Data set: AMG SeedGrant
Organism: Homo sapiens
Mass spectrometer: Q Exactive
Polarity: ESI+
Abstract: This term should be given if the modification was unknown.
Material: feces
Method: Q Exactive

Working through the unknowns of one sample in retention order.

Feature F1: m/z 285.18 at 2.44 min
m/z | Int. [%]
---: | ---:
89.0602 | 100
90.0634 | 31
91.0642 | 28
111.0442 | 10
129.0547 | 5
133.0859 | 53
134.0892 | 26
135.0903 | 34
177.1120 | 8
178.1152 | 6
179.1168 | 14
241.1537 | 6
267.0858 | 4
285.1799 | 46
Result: Fragments with one fitting formula: 129.0547 C6H9O3+, 111.0442 C6H7O2+, 89.0602 C4H9O2+. Formula: undetermined. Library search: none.

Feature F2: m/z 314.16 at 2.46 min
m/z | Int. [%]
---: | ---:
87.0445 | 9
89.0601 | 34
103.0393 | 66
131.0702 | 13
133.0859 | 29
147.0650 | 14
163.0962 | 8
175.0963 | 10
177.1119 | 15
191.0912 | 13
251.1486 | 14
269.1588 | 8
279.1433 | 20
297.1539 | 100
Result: Fragments with one fitting formula: 131.0702 C6H11O3+, 103.0393 C4H7O3+, 89.0601 C4H9O2+, 87.0445 C4H7O2+. Formula: undetermined. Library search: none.

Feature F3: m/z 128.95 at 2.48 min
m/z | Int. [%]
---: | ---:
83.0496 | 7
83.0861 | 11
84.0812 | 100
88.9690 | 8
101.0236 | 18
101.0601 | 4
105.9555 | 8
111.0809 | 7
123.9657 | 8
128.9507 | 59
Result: Formula: undetermined. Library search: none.

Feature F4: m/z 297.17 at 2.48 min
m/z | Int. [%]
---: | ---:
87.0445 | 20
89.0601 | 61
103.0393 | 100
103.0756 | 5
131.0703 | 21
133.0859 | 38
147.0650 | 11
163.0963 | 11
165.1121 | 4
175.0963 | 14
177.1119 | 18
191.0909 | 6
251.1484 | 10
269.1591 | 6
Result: Fragments with one fitting formula: 131.0703 C6H11O3+, 103.0393 C4H7O3+, 89.0601 C4H9O2+, 87.0445 C4H7O2+. Formula: undetermined. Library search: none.

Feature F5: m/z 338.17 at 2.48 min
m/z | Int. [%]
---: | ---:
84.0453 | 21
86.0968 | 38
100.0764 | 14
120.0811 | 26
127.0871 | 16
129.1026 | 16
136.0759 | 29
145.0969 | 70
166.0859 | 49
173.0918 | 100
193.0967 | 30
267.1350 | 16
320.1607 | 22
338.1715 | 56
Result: Fragments with one fitting formula: 173.0918 C7H13N2O3+, 145.0969 C6H13N2O2+, 136.0759 C8H10NO+, 129.1026 C6H13N2O+, 127.0871 C6H11N2O+, 120.0811 C8H10N+, 100.0764 C5H10NO+, 86.0968 C5H12N+. Formula: undetermined. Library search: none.

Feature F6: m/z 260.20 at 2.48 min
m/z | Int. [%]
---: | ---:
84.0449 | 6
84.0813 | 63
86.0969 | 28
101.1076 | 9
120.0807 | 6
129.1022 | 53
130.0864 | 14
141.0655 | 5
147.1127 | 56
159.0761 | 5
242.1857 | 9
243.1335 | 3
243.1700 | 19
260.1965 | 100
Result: Fragments with one fitting formula: 120.0807 C8H10N+, 86.0969 C5H12N+, 84.0813 C5H10N+, 84.0449 C4H6NO+. Formula: undetermined. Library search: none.

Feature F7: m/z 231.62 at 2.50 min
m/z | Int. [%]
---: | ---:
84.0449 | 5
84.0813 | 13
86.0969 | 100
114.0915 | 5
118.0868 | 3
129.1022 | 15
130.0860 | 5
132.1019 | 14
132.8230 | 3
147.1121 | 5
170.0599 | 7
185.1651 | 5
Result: Formula: undetermined. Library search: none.

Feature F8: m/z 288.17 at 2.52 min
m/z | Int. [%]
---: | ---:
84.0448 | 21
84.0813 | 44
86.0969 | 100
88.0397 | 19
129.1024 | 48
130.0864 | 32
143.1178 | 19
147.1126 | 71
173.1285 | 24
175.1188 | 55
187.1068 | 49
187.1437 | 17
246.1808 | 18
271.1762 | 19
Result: Fragments with one fitting formula: 173.1285 C8H17N2O2+, 147.1126 C6H15N2O2+, 143.1178 C7H15N2O+, 130.0864 C6H12NO2+, 129.1024 C6H13N2O+, 88.0397 C3H6NO2+, 86.0969 C5H12N+, 84.0813 C5H10N+, 84.0448 C4H6NO+. Formula: undetermined. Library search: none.
